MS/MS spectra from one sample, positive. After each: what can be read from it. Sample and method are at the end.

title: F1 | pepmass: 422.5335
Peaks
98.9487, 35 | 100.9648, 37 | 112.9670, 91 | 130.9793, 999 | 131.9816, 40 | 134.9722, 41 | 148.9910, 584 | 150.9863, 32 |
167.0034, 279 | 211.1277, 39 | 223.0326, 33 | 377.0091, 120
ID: Likely inorganic or metal-containing ion. It comes off at 236 s.

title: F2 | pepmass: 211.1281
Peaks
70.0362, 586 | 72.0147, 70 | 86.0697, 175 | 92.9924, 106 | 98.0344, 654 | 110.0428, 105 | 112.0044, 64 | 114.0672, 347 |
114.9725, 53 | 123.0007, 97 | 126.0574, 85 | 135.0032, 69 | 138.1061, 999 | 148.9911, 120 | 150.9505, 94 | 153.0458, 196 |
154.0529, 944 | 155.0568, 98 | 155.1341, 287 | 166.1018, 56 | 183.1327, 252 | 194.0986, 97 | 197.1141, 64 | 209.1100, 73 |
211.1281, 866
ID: Losses from the precursor: CO to 183.1327. Low-mass fragments fit 98.0344 C3H4N3O+. It comes off at 197 s.

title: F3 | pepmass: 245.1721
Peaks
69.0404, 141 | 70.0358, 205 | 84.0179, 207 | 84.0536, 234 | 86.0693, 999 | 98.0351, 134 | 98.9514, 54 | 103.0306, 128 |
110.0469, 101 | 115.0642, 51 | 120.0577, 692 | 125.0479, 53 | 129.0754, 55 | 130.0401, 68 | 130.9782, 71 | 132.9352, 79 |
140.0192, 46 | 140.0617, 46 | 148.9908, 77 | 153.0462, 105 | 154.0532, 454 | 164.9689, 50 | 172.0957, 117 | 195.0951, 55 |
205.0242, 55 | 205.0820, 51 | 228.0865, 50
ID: Low-mass fragments fit 98.0351 C3H4N3O+. It comes off at 139 s.

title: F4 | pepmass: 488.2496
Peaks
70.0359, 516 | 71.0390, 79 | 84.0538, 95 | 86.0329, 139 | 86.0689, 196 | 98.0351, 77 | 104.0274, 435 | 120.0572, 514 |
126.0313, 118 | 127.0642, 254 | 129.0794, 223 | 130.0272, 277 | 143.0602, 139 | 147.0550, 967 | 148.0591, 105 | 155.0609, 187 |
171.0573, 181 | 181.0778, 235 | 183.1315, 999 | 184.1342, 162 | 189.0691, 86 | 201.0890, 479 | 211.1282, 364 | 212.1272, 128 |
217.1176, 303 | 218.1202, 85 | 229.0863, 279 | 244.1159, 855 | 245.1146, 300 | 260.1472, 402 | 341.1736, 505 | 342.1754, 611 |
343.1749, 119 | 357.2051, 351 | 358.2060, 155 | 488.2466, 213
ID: Low-mass fragments fit 155.0609 C10H7N2+, 143.0602 C9H7N2+, 98.0351 C3H4N3O+. It comes off at 139 s.

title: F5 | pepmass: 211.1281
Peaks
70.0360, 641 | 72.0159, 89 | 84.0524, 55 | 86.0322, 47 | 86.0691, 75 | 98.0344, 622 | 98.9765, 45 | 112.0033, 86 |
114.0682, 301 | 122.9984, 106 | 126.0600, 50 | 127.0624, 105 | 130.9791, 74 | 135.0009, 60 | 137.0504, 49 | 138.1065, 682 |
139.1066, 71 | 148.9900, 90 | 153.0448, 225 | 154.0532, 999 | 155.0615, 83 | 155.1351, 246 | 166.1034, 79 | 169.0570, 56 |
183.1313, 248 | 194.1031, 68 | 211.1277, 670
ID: Low-mass fragments fit 98.0344 C3H4N3O+. It comes off at 204 s.

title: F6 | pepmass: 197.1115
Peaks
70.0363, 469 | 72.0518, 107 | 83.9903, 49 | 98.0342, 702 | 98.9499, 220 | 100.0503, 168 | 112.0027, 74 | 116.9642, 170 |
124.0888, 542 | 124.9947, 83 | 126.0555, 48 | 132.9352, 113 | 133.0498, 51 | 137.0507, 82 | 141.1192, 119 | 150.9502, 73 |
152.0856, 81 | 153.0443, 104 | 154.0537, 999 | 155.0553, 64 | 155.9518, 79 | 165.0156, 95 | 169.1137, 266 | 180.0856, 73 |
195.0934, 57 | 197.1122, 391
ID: Low-mass fragments fit 100.0503 C3H6N3O+. It comes off at 234 s.

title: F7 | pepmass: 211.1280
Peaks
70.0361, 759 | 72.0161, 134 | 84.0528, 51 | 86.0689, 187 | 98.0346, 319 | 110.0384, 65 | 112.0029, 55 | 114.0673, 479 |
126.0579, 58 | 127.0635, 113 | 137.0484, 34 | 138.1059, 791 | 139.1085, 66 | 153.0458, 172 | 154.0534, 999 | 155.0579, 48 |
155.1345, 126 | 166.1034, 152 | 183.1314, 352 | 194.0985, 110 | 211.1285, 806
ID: Low-mass fragments fit 98.0346 C3H4N3O+. It comes off at 160 s.

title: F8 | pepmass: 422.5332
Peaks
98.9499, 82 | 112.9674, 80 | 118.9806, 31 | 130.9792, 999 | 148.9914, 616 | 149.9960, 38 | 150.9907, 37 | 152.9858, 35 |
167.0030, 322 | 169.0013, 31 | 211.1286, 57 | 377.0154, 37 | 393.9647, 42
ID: Likely inorganic or metal-containing ion. It comes off at 235 s.

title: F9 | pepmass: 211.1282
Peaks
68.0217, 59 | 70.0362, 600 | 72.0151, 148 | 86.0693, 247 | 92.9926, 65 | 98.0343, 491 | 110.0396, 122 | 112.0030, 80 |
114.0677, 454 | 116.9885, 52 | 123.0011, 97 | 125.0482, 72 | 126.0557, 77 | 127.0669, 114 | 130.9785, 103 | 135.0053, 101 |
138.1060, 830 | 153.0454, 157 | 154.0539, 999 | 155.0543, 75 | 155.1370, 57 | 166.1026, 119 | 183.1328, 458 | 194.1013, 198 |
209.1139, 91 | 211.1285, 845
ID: Losses from the precursor: NH3 to 194.1013, CO to 183.1328. Low-mass fragments fit 98.0343 C3H4N3O+. It comes off at 195 s.

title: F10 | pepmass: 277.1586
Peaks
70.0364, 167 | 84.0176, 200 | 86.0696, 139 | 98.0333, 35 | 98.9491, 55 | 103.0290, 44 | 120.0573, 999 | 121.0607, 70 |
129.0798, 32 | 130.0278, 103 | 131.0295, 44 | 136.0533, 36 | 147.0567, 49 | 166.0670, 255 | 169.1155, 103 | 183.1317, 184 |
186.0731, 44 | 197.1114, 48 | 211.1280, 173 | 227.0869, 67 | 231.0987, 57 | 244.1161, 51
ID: Formula candidates: C20H21O+ 0.09. It comes off at 159 s.

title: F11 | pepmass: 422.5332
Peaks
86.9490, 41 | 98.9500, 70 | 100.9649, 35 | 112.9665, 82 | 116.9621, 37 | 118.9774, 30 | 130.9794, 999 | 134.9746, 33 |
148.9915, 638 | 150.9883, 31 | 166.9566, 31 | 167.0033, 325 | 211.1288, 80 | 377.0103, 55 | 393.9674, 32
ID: Likely inorganic or metal-containing ion. It comes off at 233 s.

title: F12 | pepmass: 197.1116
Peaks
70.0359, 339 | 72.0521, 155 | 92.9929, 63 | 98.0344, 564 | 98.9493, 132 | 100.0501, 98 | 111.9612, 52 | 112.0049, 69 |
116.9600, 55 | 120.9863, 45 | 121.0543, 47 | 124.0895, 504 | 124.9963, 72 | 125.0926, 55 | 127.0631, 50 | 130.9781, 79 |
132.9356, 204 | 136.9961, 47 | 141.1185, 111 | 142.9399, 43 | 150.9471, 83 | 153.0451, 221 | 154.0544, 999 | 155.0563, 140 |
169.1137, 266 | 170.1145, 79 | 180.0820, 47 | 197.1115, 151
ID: Low-mass fragments fit 100.0501 C3H6N3O+. It comes off at 236 s.

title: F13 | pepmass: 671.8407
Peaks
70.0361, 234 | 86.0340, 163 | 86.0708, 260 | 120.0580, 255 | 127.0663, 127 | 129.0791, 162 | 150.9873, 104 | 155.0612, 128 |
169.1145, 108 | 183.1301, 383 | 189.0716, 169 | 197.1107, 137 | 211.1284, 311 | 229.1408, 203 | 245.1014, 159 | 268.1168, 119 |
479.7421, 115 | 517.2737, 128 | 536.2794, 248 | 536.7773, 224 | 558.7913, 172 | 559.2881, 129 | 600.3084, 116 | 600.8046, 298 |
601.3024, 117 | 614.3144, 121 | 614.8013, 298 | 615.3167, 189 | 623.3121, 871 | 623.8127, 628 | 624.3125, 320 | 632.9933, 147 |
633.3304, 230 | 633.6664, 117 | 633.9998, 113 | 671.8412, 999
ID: Low-mass fragments fit 86.0708 C3H8N3+. It comes off at 220 s.

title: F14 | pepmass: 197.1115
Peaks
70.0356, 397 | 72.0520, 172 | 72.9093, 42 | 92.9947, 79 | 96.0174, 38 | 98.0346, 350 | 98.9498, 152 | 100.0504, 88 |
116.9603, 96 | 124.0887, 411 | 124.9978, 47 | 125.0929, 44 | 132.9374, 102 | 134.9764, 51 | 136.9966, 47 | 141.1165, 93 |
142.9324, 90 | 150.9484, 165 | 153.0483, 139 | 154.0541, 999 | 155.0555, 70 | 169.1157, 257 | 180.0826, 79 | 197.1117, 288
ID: Losses from the precursor: CO to 169.1157. Low-mass fragments fit 100.0504 C3H6N3O+. It comes off at 222 s.

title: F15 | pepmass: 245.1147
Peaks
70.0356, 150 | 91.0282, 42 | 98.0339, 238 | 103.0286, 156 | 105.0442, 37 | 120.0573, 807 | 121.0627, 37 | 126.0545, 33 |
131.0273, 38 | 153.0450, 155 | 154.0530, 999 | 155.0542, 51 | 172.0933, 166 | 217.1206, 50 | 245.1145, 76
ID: Unassigned. It comes off at 176 s.

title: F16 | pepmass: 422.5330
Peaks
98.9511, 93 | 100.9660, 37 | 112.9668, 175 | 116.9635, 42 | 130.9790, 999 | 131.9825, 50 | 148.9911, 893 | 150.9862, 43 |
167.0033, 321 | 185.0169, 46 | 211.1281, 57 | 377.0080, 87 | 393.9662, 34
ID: Likely inorganic or metal-containing ion. It comes off at 232 s.

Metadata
Species named by the depositors: Skin microbe isolates
Instrument: impact HD
Medium: TSB
Extract: SPE HLB, 100% MeOH elution
Setting: human skin isolate
Material: culture extract of skin isolate
Title: Human Skin Microbiome Isolates
Tags: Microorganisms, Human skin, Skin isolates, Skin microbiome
